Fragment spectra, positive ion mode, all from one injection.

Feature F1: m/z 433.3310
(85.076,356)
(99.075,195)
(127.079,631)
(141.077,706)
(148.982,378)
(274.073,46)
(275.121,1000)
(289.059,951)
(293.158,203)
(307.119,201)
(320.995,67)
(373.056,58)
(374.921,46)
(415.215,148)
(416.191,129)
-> Best ion formula, uncertain: C27H45O4+. A better scan would help confirm this. Some main peaks are unassigned, so the spectrum may be mixed. Retention time: 924 s.

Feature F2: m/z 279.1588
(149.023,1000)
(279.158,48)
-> C16H23O4+; most likely C16H22O4 as [M+H]+. No structure assigned. Class: Benzene and substituted derivatives. Estimated probability 0.84. Retention time: 991 s.
Peak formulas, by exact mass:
  279.158 C16H23O4+ precursor
  149.023 C8H5O3+
Chance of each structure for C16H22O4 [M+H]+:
  Octyl hydrogen phthalate, CCCCCCCCOC(=O)c1ccccc1C(=O)O (0.25)
  Dibutyl phthalate, CCCCOC(=O)c1ccccc1C(=O)OCCCC (0.06)
  Diisobutyl phthalate, CC(C)COC(=O)c1ccccc1C(=O)OCC(C)C (0.06)
  not listed (0.63)

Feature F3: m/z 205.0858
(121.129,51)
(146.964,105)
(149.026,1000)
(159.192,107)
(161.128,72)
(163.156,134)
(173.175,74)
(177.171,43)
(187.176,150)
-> Best ion formula, uncertain: C12H13O3+. A better scan would help confirm this. Some main peaks are unassigned, so the spectrum may be mixed. Retention time: 874 s.

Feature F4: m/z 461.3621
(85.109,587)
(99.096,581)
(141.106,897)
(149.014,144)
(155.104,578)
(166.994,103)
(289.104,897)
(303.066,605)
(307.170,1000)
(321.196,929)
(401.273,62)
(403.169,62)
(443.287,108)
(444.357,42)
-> Composition C29H49O4+; not identified further. A better scan would help confirm this. Some main peaks are unassigned, so the spectrum may be mixed. Retention time: 938 s.

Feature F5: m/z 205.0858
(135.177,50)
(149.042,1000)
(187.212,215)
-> Best ion formula, uncertain: C12H13O3+. A better scan would help confirm this. Some main peaks are unassigned, so the spectrum may be mixed. Retention time: 899 s.

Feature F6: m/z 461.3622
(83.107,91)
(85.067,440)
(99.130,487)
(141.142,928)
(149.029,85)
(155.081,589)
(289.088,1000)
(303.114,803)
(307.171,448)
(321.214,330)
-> Composition C29H49O4+; not identified further. A better scan would help confirm this. Some main peaks are unassigned, so the spectrum may be mixed. Retention time: 969 s.

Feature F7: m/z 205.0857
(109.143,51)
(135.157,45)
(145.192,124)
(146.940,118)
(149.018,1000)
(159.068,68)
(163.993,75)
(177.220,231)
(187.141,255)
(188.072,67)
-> Composition C12H13O3+; not identified further. A better scan would help confirm this. Some main peaks are unassigned, so the spectrum may be mixed. Retention time: 923 s.

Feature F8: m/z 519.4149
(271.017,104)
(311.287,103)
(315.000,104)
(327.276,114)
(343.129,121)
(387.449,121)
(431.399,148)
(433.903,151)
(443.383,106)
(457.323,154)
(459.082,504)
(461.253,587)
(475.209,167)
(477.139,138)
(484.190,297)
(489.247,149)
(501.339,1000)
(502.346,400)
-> Best ion formula, uncertain: C31H55N2O4+. A better scan would help confirm this. Some main peaks are unassigned, so the spectrum may be mixed. Retention time: 953 s.

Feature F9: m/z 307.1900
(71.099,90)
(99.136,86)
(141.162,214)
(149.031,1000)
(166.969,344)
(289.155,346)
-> Composition C18H27O4+; not identified further. A better scan would help confirm this. Some main peaks are unassigned, so the spectrum may be mixed. Retention time: 919 s.

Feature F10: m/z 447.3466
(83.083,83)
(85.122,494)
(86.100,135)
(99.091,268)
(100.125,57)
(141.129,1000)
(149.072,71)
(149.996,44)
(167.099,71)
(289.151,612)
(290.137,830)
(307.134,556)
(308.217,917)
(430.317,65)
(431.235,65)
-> Best ion formula, uncertain: C28H47O4+. A better scan would help confirm this. Some main peaks are unassigned, so the spectrum may be mixed. Retention time: 877 s.

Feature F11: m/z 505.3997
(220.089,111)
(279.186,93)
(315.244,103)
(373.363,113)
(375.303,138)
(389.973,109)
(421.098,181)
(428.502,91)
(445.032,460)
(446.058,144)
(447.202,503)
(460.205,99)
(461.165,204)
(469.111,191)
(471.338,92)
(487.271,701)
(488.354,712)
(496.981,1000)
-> Best ion formula, uncertain: C30H53N2O4+. A better scan would help confirm this. Some main peaks are unassigned, so the spectrum may be mixed. Retention time: 896 s.

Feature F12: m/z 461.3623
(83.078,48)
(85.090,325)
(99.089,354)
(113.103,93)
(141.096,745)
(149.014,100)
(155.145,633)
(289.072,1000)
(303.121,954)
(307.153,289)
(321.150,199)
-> Composition C29H49O4+; not identified further. A better scan would help confirm this. Some main peaks are unassigned, so the spectrum may be mixed. Retention time: 1004 s.

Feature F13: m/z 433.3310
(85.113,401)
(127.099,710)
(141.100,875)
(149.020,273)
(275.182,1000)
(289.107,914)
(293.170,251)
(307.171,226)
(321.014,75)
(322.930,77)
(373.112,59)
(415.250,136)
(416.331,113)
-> Best ion formula, uncertain: C27H45O4+. A better scan would help confirm this. Some main peaks are unassigned, so the spectrum may be mixed. Retention time: 966 s.

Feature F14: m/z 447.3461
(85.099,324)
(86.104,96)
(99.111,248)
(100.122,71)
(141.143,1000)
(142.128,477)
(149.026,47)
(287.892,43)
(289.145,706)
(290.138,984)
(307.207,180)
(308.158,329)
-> Best ion formula, uncertain: C28H47O4+. A better scan would help confirm this. Some main peaks are unassigned, so the spectrum may be mixed. Retention time: 920 s.

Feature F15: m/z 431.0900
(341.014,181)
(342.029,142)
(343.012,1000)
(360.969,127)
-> Likely inorganic or metal-containing ion. A better scan would help confirm this. Estimated probability 0.75. Retention time: 982 s.

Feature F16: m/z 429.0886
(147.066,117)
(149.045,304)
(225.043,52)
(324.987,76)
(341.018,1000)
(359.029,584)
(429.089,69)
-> Likely siloxane background ion. Estimated probability 0.95. Retention time: 976 s.

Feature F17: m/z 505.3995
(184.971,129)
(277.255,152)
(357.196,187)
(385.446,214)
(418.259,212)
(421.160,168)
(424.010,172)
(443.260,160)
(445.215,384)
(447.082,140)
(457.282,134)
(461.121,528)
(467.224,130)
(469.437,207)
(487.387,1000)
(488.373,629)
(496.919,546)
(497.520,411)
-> Best ion formula, uncertain: C30H53N2O4+. Some main peaks are unassigned, so the spectrum may be mixed. Retention time: 970 s.

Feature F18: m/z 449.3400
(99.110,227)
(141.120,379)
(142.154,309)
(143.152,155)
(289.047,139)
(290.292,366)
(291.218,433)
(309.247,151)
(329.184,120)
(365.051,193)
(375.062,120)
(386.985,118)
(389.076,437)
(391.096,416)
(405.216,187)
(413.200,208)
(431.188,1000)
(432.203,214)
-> Best ion formula, uncertain: C26H45N2O4+. A better scan would help confirm this. Some main peaks are unassigned, so the spectrum may be mixed. Retention time: 854 s.

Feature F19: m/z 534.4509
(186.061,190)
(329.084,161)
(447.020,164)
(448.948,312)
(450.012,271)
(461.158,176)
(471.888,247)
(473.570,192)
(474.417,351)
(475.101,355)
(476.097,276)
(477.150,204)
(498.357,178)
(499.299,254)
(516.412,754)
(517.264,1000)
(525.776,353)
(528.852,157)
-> Composition C33H60NO4+; not identified further. A better scan would help confirm this. Some main peaks are unassigned, so the spectrum may be mixed. Retention time: 941 s.

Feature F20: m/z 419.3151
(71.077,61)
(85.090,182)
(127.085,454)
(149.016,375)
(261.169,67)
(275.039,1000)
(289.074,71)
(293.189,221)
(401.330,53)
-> Best ion formula, uncertain: C26H43O4+. A better scan would help confirm this. Some main peaks are unassigned, so the spectrum may be mixed. Retention time: 858 s.

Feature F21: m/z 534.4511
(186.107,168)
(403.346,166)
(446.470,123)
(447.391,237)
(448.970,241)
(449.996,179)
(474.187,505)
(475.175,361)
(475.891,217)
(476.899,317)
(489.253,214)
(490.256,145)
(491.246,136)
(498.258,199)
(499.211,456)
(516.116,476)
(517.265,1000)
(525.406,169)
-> Best ion formula, uncertain: C33H60NO4+. A better scan would help confirm this. Some main peaks are unassigned, so the spectrum may be mixed. Retention time: 904 s.

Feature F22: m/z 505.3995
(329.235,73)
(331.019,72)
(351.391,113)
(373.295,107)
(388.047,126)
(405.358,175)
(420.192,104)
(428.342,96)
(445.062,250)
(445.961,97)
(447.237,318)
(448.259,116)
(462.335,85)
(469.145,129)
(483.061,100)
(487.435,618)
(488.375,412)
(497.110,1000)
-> Best ion formula, uncertain: C30H53N2O4+. A better scan would help confirm this. Some main peaks are unassigned, so the spectrum may be mixed. Retention time: 1005 s.

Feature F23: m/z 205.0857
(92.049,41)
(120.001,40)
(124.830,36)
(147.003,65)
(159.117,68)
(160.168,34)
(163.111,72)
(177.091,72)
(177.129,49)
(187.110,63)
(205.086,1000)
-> Best ion formula, uncertain: C12H13O3+. A better scan would help confirm this. Retention time: 985 s.

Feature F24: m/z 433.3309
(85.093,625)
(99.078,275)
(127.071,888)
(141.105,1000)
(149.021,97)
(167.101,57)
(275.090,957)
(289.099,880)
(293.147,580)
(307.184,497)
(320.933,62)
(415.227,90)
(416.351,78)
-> Best ion formula, uncertain: C27H45O4+. A better scan would help confirm this. Some main peaks are unassigned, so the spectrum may be mixed. Retention time: 839 s.

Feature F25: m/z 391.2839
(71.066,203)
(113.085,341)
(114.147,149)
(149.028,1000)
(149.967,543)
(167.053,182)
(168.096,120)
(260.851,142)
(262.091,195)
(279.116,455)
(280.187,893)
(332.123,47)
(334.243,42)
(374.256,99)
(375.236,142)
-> Best ion formula, uncertain: C24H39O4+. Some main peaks are unassigned, so the spectrum may be mixed. Retention time: 862 s.

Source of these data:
MS platform: LTQ Velos ETD
Sample: run type: blank; method: LC-MS/MS lipidomics, positive mode
Data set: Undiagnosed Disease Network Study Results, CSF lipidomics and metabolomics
